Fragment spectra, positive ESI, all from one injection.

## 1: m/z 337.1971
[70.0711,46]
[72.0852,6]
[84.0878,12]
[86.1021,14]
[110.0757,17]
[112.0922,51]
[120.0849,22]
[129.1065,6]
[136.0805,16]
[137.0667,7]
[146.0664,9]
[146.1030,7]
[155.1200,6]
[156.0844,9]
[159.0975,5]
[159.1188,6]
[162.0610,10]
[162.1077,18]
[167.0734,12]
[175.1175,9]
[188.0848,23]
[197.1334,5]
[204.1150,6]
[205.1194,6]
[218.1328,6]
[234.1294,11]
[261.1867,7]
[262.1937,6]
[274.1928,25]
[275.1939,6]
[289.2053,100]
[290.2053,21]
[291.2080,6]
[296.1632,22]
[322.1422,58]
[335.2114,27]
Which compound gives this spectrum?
Reads as calcium adduct ion (CaC14H35NO3S+). (p = 0.59). RT 3.1 min.

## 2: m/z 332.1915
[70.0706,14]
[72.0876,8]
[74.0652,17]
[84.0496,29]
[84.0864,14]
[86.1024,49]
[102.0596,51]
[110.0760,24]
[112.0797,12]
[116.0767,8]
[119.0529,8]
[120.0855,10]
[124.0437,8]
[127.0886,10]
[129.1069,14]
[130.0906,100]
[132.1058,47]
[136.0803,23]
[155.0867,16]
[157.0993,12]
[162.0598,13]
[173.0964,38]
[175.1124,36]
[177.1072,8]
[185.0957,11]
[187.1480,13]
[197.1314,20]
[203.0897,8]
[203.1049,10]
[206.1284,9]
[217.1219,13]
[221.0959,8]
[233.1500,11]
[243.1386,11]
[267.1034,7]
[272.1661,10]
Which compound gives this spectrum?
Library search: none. Formula: undetermined. By mass alone: 155.0867 C12H11+, 127.0886 C6H11N2O+. RT 2.6 min.

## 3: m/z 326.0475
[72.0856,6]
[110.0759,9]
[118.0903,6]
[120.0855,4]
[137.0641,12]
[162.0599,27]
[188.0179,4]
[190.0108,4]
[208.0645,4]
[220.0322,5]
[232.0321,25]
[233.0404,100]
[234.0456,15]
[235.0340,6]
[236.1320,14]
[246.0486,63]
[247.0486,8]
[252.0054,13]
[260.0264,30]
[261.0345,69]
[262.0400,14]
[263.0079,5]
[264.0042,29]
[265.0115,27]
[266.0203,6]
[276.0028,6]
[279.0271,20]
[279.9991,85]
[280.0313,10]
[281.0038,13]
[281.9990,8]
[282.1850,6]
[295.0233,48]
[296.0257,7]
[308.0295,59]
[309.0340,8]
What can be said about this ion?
Likely metal adduct ion. (p = 0.56). RT 2.8 min.

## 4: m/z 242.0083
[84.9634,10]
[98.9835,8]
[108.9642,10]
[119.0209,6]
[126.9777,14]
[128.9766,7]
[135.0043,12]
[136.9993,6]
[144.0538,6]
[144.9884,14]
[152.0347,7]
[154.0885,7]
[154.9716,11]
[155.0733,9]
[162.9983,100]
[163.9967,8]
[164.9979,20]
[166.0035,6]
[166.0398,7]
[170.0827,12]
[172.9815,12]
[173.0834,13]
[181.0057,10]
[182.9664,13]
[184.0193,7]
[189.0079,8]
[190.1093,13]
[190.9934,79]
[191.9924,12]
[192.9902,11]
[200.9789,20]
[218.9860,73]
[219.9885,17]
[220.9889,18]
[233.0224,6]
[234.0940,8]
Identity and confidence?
Likely inorganic or metal-containing ion. (p = 0.80). RT 0.2 min.

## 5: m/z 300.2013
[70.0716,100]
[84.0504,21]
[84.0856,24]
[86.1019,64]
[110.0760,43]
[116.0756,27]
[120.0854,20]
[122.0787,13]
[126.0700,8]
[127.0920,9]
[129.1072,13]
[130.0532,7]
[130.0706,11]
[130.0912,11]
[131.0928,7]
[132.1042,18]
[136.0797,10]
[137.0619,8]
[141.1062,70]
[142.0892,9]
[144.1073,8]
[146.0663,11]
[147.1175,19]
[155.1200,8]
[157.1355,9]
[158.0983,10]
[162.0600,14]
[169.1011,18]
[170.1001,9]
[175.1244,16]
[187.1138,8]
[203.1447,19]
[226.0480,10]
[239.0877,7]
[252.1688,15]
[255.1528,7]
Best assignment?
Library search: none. Formula: undetermined. By mass alone: 157.1355 C8H17N2O+, 132.1042 C6H14NO2+. RT 2.8 min.

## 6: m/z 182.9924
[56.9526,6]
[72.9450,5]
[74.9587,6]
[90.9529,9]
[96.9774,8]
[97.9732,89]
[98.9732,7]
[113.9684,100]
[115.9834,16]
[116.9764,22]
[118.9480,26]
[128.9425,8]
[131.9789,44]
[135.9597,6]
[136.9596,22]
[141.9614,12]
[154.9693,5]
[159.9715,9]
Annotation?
Likely inorganic or metal-containing ion. (p = 0.80). RT 0.2 min.

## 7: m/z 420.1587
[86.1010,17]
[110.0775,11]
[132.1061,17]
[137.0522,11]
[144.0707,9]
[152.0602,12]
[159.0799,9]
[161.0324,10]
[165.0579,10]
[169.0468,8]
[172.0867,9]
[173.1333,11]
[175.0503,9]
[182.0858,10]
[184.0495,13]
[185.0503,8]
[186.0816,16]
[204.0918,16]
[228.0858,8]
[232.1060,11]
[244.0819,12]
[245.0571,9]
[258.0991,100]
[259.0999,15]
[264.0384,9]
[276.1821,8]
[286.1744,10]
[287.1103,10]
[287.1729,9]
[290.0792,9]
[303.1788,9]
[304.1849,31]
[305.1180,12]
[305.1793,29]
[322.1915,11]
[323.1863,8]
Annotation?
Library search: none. Ranked ion formulas (unconfirmed): C21H24F2N3O2S+ 0.89. Top candidate: [M+H]+ of C21H23F2N3O2S. If C21H24F2N3O2S+: assigned ions: 322.1915 C20H24N3O+, 305.1180 C18H19F2S+, 303.1788 C19H24FO2+, 287.1103 C17H19O2S+, 258.0991 C12H17FNO2S+, 175.0503 C9H7N2O2+, 172.0867 C10H10N3+, 110.0775 C4H10F2N+. RT 0.6 min.

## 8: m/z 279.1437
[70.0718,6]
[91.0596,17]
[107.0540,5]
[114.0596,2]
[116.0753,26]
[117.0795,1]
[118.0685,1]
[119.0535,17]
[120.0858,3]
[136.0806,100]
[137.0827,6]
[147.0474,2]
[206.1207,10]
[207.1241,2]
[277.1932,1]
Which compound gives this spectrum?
Tentative composition C12H23O7+. The call may need more than this one scan. Much of the strong signal is not assigned to this ion. RT 2.3 min.

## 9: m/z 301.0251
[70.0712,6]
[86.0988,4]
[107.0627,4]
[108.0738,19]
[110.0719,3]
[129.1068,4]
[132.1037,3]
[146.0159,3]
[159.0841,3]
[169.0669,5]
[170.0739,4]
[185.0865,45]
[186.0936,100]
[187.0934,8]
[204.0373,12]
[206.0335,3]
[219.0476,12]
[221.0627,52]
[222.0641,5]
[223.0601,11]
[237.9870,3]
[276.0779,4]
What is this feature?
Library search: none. Ranked ion formulas (unconfirmed): C12H14ClN2OS2+ 0.49. RT 1.4 min.

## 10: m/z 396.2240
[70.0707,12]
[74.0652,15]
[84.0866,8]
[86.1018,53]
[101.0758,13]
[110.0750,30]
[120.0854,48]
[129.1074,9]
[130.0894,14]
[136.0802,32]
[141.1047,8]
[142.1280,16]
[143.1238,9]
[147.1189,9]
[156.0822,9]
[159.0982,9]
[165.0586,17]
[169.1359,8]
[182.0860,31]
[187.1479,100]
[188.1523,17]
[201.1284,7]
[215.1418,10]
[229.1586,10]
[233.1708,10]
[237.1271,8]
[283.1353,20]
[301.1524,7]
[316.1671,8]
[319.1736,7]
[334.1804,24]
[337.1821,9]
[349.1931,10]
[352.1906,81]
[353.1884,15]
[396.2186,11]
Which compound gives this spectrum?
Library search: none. Formula: undetermined. By mass alone: 169.1359 C9H17N2O+, 156.0822 C11H10N+. RT 3.0 min.

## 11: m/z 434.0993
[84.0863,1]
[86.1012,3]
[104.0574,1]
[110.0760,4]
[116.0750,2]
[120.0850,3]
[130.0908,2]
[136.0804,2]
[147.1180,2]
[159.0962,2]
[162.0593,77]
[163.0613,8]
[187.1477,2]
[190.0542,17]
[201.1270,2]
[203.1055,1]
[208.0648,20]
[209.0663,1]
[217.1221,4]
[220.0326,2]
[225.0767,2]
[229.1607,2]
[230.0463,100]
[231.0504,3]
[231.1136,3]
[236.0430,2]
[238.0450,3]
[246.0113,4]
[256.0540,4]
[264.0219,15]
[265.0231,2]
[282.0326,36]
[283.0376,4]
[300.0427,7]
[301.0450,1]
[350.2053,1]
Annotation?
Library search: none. Ranked ion formulas (unconfirmed): C15H21N3O10P+ 0.16. RT 2.8 min.

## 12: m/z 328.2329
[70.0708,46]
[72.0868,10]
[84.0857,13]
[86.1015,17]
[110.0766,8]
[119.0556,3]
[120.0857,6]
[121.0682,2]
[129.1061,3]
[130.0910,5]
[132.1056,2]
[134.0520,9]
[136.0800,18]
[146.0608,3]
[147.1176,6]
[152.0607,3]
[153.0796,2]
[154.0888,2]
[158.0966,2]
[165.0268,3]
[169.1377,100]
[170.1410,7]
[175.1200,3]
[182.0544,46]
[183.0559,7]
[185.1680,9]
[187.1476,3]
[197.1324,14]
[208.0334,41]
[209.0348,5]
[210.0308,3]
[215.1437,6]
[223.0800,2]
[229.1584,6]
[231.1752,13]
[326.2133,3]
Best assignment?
Tentative composition C14H34NO7+. The call may need more than this one scan. Much of the strong signal is not assigned to this ion. RT 3.2 min.

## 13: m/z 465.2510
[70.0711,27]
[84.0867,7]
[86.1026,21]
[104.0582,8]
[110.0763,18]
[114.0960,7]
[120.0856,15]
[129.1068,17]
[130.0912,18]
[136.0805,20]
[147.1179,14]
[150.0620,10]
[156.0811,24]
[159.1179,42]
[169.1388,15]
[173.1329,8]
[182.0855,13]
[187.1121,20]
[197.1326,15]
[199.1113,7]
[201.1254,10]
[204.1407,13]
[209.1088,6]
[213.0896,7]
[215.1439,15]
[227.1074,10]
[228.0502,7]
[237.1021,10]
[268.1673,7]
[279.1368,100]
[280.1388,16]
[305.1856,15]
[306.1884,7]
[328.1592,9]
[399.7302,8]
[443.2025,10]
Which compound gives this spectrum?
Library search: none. Formula: undetermined. By mass alone: 159.1179 C12H15+, 147.1179 C11H15+. RT 3.0 min.

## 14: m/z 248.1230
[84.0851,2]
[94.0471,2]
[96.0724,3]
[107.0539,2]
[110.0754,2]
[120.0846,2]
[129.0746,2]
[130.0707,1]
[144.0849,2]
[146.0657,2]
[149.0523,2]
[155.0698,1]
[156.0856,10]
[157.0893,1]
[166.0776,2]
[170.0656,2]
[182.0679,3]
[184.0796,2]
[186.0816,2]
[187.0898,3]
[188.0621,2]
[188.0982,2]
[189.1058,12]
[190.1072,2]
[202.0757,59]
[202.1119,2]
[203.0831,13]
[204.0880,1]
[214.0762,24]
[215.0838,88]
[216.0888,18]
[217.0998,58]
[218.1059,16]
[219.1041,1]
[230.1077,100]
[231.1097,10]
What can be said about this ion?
Likely metal adduct ion. (p = 0.51). RT 2.6 min.

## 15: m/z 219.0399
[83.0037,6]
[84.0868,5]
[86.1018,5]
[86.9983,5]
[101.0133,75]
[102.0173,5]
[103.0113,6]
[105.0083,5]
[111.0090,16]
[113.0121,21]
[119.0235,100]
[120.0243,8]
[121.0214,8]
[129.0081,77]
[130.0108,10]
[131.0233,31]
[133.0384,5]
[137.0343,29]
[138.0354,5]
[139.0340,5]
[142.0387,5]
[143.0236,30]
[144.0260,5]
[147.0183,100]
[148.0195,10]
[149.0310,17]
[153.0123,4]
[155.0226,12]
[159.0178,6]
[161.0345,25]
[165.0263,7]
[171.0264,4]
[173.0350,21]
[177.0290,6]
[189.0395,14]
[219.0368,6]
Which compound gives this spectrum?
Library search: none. Ranked ion formulas (unconfirmed): C6H13NaO5P+ 0.09. Mass differences fit CH2O2 to 173.0350, CH2O2 + H2O to 155.0226. By mass alone: 111.0090 C5H3O3+. RT 0.3 min.

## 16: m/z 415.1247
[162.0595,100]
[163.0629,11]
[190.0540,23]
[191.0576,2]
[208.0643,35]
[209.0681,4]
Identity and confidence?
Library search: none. Ranked ion formulas (unconfirmed): C14H27N2O8S2+ 0.09. RT 2.8 min.

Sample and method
Species: Mus musculus
Acquired on: impact
Study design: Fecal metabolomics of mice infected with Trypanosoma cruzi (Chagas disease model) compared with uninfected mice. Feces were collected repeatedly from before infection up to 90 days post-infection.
Material: feces
Method: LC-MS C18 positive ESI, maXis Impact
Time: day 21 post-infection
Latitude and longitude as deposited: 32.84 N, 117.26 W
Infection phase: post
Extract: 50% methanol
Health: healthy
Treatment: uninfected control
Accession: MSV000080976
